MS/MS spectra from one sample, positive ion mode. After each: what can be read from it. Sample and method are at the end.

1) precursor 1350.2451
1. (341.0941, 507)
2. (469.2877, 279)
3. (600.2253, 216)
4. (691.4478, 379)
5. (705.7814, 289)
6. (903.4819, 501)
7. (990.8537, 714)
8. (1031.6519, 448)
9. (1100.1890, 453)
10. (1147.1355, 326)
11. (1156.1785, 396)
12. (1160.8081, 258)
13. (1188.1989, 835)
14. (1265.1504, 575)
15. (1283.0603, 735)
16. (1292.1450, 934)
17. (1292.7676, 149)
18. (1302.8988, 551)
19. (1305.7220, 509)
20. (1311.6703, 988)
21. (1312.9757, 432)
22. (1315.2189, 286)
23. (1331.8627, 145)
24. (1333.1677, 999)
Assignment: Mass differences fit H2O + NH3 to 1315.2189, C6H10O5 to 1188.1989. No confident formula. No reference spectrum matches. Retention 24.5 min.

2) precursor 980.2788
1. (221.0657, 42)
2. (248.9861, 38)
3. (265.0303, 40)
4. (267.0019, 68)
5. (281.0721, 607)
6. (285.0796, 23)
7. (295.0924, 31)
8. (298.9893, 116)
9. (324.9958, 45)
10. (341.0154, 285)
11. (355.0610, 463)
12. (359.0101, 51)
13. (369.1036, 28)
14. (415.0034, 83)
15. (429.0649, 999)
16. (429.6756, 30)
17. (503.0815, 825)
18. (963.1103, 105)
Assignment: Likely siloxane background ion. A better scan would help confirm this. Retention 24.5 min.

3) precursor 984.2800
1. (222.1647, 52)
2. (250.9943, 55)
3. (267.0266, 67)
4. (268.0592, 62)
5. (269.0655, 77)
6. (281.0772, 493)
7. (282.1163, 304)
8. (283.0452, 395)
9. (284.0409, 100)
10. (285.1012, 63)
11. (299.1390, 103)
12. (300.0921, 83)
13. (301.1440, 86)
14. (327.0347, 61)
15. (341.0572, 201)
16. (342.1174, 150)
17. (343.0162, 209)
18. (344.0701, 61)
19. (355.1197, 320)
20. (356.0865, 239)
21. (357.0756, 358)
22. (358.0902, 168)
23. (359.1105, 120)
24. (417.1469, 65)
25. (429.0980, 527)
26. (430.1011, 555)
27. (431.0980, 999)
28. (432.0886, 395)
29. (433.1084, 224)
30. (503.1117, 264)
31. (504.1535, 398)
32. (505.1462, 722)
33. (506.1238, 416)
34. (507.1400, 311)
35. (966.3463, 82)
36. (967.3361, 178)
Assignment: Likely siloxane background ion. A better scan would help confirm this. Retention 24.6 min.

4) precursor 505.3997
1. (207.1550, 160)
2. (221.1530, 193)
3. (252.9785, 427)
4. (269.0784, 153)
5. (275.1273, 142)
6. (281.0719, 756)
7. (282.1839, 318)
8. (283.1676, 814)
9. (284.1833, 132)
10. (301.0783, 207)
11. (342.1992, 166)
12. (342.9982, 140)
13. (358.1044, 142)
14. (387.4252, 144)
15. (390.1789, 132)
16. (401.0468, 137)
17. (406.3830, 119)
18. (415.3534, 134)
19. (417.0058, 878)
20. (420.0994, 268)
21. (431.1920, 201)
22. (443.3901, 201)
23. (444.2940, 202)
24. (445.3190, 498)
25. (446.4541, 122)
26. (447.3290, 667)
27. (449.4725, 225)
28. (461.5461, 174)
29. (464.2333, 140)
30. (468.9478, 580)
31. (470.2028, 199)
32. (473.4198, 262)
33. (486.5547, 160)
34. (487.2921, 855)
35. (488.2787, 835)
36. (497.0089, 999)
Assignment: Best ion formula, uncertain: C30H53N2O4+. A better scan would help confirm this. Retention 24.9 min.

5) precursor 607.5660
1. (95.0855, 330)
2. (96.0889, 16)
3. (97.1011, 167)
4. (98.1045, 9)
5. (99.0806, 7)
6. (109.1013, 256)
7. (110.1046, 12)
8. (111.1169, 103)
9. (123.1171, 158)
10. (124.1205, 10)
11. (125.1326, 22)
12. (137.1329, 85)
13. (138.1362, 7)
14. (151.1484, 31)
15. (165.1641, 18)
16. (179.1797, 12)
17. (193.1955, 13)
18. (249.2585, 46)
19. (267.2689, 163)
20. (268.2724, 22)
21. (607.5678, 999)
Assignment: Composition C39H75O4+; not identified further. Likely class: Glycerolipids. Retention 24.9 min.
Assigned peaks: 95.0855 = C7H11+; 97.1011 = C7H13+; 109.1013 = C8H13+; 111.1169 = C8H15+; 123.1171 = C9H15+; 125.1326 = C9H17+; 137.1329 = C10H17+; 151.1484 = C11H19+; 165.1641 = C12H21+; 249.2585 = C18H33+; 267.2689 = C18H35O+; 607.5678 = C39H75O4+ precursor

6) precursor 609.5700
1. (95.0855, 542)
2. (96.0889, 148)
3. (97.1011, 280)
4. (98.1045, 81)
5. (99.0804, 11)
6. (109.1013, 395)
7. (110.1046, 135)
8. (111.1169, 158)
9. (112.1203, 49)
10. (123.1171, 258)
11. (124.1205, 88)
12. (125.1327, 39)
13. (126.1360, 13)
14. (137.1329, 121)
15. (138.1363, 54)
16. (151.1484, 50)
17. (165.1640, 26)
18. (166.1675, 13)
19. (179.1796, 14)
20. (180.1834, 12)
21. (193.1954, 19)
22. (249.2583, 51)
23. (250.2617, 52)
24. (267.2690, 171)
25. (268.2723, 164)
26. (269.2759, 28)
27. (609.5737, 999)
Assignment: Best ion formula, uncertain: C39H75O4+. What was isolated is the M+2 isotope of that ion. Retention 24.9 min.

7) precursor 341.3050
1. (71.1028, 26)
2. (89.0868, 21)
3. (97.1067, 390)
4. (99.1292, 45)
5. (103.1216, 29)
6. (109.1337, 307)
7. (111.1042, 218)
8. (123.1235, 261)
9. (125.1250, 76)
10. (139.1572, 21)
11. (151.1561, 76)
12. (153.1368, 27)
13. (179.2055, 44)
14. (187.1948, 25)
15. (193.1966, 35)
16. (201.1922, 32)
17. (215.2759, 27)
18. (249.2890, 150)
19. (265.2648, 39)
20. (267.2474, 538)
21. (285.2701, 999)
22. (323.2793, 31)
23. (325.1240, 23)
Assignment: Best ion formula, uncertain: C21H41O3+. A better scan would help confirm this. Retention 24.9 min.

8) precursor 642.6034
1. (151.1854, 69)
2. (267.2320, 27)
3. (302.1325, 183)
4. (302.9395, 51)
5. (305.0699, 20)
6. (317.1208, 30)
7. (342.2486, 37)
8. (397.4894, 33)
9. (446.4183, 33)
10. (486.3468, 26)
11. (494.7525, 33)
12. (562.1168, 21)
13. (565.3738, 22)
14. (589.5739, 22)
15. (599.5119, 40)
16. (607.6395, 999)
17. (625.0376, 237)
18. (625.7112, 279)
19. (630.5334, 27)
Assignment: Best ion formula, uncertain: C39H80NO5+. A better scan would help confirm this. Retention 24.9 min.

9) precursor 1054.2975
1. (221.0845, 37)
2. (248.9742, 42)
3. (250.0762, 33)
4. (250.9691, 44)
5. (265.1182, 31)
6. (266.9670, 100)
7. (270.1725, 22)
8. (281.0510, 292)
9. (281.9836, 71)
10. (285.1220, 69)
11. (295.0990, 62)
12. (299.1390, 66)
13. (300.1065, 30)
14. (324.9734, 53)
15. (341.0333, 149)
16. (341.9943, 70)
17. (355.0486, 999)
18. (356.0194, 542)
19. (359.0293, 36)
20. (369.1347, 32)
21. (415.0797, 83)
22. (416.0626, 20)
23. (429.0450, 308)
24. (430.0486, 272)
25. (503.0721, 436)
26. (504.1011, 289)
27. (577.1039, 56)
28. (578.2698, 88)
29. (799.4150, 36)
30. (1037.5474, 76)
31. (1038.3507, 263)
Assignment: Likely siloxane background ion. A better scan would help confirm this. Retention 25.1 min.

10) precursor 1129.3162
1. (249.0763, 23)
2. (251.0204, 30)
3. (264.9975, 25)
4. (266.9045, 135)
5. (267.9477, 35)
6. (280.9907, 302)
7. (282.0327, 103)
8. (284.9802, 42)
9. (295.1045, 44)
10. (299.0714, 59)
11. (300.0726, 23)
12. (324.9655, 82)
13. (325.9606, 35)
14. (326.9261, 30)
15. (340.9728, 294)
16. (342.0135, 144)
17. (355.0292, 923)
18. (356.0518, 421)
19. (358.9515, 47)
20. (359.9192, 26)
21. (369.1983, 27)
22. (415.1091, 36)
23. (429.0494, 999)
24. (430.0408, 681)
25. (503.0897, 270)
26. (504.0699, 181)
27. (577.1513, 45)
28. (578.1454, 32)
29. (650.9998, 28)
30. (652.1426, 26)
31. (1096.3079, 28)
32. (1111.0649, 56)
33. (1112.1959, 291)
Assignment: Likely siloxane background ion. A better scan would help confirm this. Retention 25.4 min.

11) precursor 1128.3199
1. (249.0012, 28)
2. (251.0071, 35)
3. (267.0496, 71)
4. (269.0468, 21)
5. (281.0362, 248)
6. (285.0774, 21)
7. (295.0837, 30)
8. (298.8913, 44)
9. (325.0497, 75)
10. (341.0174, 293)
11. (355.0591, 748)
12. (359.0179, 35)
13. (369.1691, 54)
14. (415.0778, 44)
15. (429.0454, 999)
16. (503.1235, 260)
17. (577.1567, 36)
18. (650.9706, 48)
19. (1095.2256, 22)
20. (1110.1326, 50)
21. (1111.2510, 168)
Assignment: Likely siloxane background ion. A better scan would help confirm this. Retention 25.5 min.

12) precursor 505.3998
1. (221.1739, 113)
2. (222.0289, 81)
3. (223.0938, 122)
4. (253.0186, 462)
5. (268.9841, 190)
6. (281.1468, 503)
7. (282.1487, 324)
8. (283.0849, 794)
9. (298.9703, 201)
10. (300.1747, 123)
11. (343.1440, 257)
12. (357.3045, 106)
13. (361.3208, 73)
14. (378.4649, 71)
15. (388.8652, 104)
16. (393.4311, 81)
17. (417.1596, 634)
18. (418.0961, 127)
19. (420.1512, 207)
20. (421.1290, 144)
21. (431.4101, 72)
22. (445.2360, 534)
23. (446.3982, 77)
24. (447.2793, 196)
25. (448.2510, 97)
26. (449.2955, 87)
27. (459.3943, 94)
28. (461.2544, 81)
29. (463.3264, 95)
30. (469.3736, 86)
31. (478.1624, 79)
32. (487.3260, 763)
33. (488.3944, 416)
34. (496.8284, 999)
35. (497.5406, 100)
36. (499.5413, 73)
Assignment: Best ion formula, uncertain: C30H53N2O4+. A better scan would help confirm this. Some main peaks are unassigned, so the spectrum may be mixed. Retention 25.6 min.

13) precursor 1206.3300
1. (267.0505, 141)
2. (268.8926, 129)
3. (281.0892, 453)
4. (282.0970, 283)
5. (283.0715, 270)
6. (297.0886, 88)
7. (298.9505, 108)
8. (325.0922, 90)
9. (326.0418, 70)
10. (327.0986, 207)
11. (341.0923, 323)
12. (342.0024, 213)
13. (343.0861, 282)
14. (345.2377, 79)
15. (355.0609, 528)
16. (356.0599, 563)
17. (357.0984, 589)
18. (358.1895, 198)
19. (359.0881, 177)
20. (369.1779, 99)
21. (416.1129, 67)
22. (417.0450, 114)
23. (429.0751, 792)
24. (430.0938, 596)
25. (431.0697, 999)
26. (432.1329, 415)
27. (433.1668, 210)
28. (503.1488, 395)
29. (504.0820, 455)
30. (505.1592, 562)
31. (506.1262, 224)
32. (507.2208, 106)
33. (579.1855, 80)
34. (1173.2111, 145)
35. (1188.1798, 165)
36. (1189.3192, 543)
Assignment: Likely siloxane background ion. A better scan would help confirm this. Retention 25.7 min.

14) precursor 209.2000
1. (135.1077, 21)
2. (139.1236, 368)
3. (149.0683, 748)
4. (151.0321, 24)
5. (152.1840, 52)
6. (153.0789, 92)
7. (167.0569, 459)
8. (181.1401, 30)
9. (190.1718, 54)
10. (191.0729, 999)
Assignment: Composition C13H25N2+; not identified further. A better scan would help confirm this. Some main peaks are unassigned, so the spectrum may be mixed. Retention 25.8 min.

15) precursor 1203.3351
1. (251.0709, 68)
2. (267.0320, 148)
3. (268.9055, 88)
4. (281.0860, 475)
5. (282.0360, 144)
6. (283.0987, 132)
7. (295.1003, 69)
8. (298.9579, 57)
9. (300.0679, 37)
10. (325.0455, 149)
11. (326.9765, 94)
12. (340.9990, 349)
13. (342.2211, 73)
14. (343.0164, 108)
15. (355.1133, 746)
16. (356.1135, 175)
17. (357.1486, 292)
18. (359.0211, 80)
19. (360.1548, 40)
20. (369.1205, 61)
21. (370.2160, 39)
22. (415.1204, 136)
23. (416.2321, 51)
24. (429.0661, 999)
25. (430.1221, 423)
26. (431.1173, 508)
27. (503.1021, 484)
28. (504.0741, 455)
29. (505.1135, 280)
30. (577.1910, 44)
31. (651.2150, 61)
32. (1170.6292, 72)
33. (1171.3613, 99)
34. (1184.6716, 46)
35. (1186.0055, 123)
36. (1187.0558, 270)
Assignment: Likely siloxane background ion. A better scan would help confirm this. Retention 25.9 min.

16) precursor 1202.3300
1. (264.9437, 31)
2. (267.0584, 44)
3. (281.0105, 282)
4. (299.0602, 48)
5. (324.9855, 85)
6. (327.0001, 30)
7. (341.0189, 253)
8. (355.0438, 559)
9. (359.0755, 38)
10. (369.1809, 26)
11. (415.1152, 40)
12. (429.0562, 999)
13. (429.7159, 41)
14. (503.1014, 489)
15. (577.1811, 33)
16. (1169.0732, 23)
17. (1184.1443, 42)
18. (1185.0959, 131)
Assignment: Likely siloxane background ion. A better scan would help confirm this. Retention 25.9 min.

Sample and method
Species: Homo sapiens
Acquired on: LTQ Velos ETD
Sample metadata: clinical group: reference population (no known metabolic disease); method: lipidomics LC-MS/MS positive mode; material: cerebrospinal fluid
Dataset: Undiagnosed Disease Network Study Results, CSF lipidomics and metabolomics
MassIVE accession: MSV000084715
